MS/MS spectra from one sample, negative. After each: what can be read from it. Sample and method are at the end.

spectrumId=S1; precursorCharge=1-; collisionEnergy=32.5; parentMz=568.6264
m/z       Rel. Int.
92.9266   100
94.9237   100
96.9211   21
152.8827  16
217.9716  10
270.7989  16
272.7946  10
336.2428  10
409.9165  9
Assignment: Likely inorganic or metal-containing ion. Confidence 0.65. The spectrum may be mixed. RT = 0.2 min

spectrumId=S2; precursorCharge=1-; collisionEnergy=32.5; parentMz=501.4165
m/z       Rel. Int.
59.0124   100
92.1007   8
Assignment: Tentative composition C29H57O6-. RT = 3.2 min

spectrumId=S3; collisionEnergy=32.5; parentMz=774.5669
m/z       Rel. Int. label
59.0124   11
78.9576   27
80.9218   8
92.0987   23
152.9948  13        C3H6O5P-
154.9830  9
165.9819  9
253.2173  100       C16H29O2-
255.2332  14        C16H31O2-
267.2310  9
269.2488  16        C17H33O2-
281.2488  16        C18H33O2-
283.2635  8         C18H35O2-
405.2784  18
564.4005  8
753.9857  8
Assignment: Tentatively the lipid PC O-32:2 (C40H78NO7P, [M+CH3COO]-). Confidence 0.69. RT = 3.2 min

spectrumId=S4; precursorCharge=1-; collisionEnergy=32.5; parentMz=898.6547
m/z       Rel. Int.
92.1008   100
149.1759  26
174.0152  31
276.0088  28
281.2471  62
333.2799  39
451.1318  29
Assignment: Tentative composition C50H93NO10P-. RT = 3.4 min

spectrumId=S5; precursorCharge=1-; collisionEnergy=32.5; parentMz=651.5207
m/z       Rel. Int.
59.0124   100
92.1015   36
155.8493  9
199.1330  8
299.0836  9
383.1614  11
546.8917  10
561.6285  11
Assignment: Tentative composition C39H71O7-. RT = 3.4 min

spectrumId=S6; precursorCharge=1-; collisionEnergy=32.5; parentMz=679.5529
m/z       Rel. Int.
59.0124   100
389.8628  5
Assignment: Tentative formulas, best first: C42H71N4O3- (score 0.10, explains 56%). RT = 3.5 min

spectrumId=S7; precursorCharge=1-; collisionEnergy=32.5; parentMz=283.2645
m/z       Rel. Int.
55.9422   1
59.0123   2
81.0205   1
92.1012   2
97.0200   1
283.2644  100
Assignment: Likely formula C18H36O2 ([M-H]-, ion C18H35O2-). RT = 5.0 min

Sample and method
Sample origin: Homo sapiens
Acquired on: Thermo Q Exactive Orbitrap
Preparation in this study: Frozen cell pellets extracted with cold methanol (2 million cells/mL), vortexed 30 min at 4 C, centrifuged. Reversed-phase C18 UHPLC on Q Exactive Orbitrap, positive and negative ion modes, full MS 125-1500 m/z plus top 10 MS2.
Method: negative ion mode, C18 reversed phase
Strain: A375
Extract: methanol
Material: melanoma cells
Sample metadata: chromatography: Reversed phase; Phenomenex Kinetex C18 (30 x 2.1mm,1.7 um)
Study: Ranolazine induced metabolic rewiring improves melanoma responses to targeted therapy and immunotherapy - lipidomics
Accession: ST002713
